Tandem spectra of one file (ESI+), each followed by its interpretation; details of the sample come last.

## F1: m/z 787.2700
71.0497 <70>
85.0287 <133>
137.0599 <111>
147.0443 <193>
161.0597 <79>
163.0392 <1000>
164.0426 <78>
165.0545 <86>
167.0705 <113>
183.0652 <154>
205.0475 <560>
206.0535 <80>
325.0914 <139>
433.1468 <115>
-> By mass alone: 85.0287 C4H5O2+, 71.0497 C4H7O+. Elutes at 2.4 min.

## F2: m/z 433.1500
73.0287 <77> "C3H5O2+"
85.0286 <89> "C4H5O2+"
97.0286 <133> "C5H5O2+"
115.0391 <87> "C5H7O3+"
121.0651 <161> "C8H9O+"
161.0598 <97> "C10H9O2+"
165.0547 <93> "C9H9O3+"
167.0706 <161> "C9H11O3+"
181.0496 <352> "C9H9O4+"
206.0552 <863>
207.0591 <86>
221.0807 <107> "C12H13O4+"
403.1391 <127> "C21H23O8+ (loss of CH2O)"
433.1479 <1000> "C22H25O9+ (precursor)"
-> Likely formula C22H24O9 ([M+H]+, ion C22H25O9+). A better scan would help confirm this. (p = 0.74). Elutes at 2.4 min.
Ranked candidates for C22H24O9 [M+H]+: C=C(C(=O)c1cc(OC)c(O)c(OC)c1)C(CO)C(=O)c1cc(OC)c(O)c(OC)c1 15% | COc1cc(C2OC(=O)C3C(c4cc(OC)c(O)c(OC)c4)OCC23)cc(OC)c1O (in silico) 8% | other 77%

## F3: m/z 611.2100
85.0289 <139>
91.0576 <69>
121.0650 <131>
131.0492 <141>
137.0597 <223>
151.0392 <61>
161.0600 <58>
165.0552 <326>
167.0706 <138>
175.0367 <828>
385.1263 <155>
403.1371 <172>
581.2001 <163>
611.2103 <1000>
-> Losses from the precursor: CH2O to 581.2001. By mass alone: 85.0289 C4H5O2+. Formula candidates: C25H40O15P+ (score 0.35, explains 96%); C30H36NaO12+ (score 0.12, explains 96%). Elutes at 2.4 min.

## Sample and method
MS platform: Q Exactive
Study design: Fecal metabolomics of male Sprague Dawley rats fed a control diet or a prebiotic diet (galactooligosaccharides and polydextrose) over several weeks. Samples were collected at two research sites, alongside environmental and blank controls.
This injection: material: bedding; run type: medium control
Data set: ONR RatStudy
Keywords: Sleep Deprivation
Accession: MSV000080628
